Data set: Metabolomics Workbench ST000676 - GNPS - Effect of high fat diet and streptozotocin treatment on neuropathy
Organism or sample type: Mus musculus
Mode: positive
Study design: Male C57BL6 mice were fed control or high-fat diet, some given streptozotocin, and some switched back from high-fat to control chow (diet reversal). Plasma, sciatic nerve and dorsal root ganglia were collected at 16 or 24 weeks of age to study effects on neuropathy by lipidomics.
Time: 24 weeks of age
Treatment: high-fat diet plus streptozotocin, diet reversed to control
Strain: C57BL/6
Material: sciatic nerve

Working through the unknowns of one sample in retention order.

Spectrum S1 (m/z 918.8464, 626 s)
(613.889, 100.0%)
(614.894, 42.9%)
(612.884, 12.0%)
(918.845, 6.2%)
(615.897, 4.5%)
Tentative composition C58H112NO6+. This scan alone may not settle the call. Some main peaks are unassigned, so the spectrum may be mixed.

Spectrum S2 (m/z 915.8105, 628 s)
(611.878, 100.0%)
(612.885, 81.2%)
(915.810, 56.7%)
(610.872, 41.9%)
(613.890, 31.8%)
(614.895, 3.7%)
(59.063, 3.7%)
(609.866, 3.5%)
Tentative composition C57H107N2O6+. Another ion of the same compound would help confirm this. Some main peaks are unassigned, so the spectrum may be mixed.

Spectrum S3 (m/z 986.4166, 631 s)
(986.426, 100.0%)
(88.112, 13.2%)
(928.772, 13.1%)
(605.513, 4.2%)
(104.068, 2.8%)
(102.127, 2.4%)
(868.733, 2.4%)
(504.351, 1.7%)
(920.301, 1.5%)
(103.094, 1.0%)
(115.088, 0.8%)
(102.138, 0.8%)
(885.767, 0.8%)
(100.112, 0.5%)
Small ions: 102.127 C6H16N+, 88.112 C5H14N+.
